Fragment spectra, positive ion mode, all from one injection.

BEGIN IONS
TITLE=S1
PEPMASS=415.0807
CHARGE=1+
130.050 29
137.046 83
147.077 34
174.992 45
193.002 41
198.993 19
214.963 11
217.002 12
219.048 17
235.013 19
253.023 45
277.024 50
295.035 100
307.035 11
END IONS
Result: By mass alone: 147.077 C5H11N2O3+, 137.046 C5H5N4O+, 130.050 C5H8NO3+. No formula scored well. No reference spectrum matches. RT = 40 s

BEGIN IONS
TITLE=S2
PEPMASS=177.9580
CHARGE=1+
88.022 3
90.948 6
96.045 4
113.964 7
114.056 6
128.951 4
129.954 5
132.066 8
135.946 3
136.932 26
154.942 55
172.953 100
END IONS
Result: Likely inorganic or metal-containing ion. Confidence 0.80. RT = 45 s

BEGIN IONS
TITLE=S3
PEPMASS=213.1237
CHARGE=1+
88.076 3
97.029 4 C5H5O2+
116.071 73 C5H10NO2+
213.124 100 C10H17N2O3+ precursor
END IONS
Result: [M+H]+ of C10H16N2O3; a weak lead is Pro-Pro, O=C(O)C1CCCN1C(=O)C1CCCN1 or something close to it. Likely class: Carboxylic acids and derivatives. Confidence 0.60. RT = 49 s.
Candidates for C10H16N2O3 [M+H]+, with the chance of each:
  Pro-Pro, O=C(O)C1CCCN1C(=O)C1CCCN1 (60%)
  none of these (40%)

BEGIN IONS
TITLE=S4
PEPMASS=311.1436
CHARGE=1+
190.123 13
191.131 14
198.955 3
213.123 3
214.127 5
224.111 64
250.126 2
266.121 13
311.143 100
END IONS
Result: Candidate ion formulas, none certain: C15H23N2O3S+ (61% of fragment height). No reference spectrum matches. RT = 50 s

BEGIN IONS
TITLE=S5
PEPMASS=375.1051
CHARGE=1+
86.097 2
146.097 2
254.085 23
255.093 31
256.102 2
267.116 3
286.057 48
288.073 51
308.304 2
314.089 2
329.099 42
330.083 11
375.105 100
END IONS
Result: Losses from the precursor: CH3NO to 330.083, CH2O2 to 329.099. Candidate ion formulas, none certain: C15H23N2O5S2+ (85% of fragment height). The first would be C15H22N2O5S2 as [M+H]+. Assuming C15H23N2O5S2+: fragment formulas: 330.083 C14H20NO4S2+, 329.099 C14H21N2O3S2+, 314.089 C14H20NO3S2+, 288.073 C12H18NO3S2+, 286.057 C12H16NO3S2+, 267.116 C13H19N2O2S+, 254.085 C12H16NO3S+. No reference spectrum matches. RT = 55 s

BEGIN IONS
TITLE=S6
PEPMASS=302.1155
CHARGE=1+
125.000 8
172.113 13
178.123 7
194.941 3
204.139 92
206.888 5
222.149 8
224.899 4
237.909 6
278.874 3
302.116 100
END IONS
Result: Losses from the precursor: H3PO4 to 204.139. By mass alone: 172.113 C12H14N+. No formula scored well. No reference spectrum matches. RT = 131 s

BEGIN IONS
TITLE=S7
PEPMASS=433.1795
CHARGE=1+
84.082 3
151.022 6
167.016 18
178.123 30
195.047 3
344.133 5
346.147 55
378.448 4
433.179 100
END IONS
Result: Candidate ion formulas, none certain: C22H29N2O5S+ (86% of fragment height). The first would be C22H28N2O5S as [M+H]+. Assuming C22H29N2O5S+: fragment formulas: 346.147 C19H24NO3S+, 344.133 C19H22NO3S+, 178.123 C11H16NO+, 167.016 C8H7O2S+, 151.022 C8H7OS+, 84.082 C5H10N+. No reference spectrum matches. RT = 154 s

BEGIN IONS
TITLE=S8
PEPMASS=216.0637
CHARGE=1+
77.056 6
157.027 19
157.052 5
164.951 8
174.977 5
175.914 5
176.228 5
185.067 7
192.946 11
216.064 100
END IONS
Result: Ion formula C10H11NNaO3+; adduct and structure open. Another ion of the same compound would help confirm this. RT = 166 s

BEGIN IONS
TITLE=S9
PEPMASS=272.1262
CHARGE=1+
95.061 26
146.096 3
174.129 3
178.123 30 C11H16NO+
196.110 15 C12H15NNa+
200.105 18 C11H15NNaO+
228.136 100 C13H19NNaO+
254.176 4
272.127 90 C14H19NNaO3+ precursor
END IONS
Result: Ion formula probably C14H19NNaO3+. Confidence 0.83. RT = 169 s

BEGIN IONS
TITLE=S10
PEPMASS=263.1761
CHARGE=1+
114.055 76 C5H8NO2+
150.128 100 C10H16N+
263.176 72 C15H23N2O2+ precursor
END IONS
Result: Ion formula probably C15H23N2O2+. Confidence 0.85. RT = 173 s

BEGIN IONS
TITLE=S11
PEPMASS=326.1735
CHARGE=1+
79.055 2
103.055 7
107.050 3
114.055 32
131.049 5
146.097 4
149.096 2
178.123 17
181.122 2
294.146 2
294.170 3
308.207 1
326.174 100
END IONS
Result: By mass alone: 146.097 C10H12N+, 114.055 C5H8NO2+, 107.050 C7H7O+, 103.055 C8H7+, 79.055 C6H7+. Candidate ion formulas, none certain: C13H29NO6P+ (78% of fragment height). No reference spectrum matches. RT = 225 s

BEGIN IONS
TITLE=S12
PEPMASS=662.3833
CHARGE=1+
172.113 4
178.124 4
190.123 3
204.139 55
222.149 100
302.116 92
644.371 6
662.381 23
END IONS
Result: Candidate ion formulas, none certain: C36H57NO8P+ (91% of fragment height). The first would be C36H56NO8P as [M+H]+. Assuming C36H57NO8P+: main product ions: 644.371 C36H55NO7P+, 302.116 C13H21NO5P+, 222.149 C13H20NO2+, 204.139 C13H18NO+, 172.113 C12H14N+. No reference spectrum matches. RT = 374 s

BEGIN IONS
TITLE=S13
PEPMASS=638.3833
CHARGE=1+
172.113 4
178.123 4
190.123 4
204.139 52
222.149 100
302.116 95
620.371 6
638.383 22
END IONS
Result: Candidate ion formulas, none certain: C34H57NO8P+ (100% of fragment height); C41H52NO5+ (93% of fragment height). The first would be C34H56NO8P as [M+H]+. Assuming C34H57NO8P+: assigned ions: 620.371 C34H55NO7P+, 302.116 C13H21NO5P+, 222.149 C13H20NO2+, 204.139 C13H18NO+, 178.123 C11H16NO+, 172.113 C12H14N+. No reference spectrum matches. RT = 375 s

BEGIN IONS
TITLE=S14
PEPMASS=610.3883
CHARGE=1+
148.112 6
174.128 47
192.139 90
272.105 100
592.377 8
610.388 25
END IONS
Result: Candidate ion formulas, none certain: C33H57NO7P+ (100% of fragment height). The first would be C33H56NO7P as [M+H]+. Assuming C33H57NO7P+: peaks explained: 592.377 C33H55NO6P+, 272.105 C12H19NO4P+, 192.139 C12H18NO+, 174.128 C12H16N+, 148.112 C10H14N+. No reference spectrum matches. RT = 412 s

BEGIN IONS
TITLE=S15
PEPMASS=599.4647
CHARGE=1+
83.061 7 C4H7N2+
83.086 4 C6H11+
84.045 31 C4H6NO+
101.072 12 C4H9N2O+
129.066 28 C5H9N2O2+
130.050 100 C5H8NO3+
147.077 26 C5H11N2O3+
191.180 4 C14H23+
209.190 16 C14H25O+
226.217 11 C14H28NO+
337.249 4 C19H33N2O3+
338.233 11 C19H32NO4+
355.260 17 C19H35N2O4+
373.271 11 C19H37N2O5+
END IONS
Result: Ion formula probably C33H63N2O7+. Likely class: Carboxylic acids and derivatives. Confidence 0.54. RT = 580 s

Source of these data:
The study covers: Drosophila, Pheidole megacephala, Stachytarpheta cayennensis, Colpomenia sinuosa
Acquired on: Q Exactive
Preparation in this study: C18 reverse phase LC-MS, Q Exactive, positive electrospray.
Run details: latitude and longitude as deposited: 21.64 N, 158.06 W; method: C18 reverse phase, positive mode, Q Exactive; extract: methanol-water (4:1); material: insect
Dataset: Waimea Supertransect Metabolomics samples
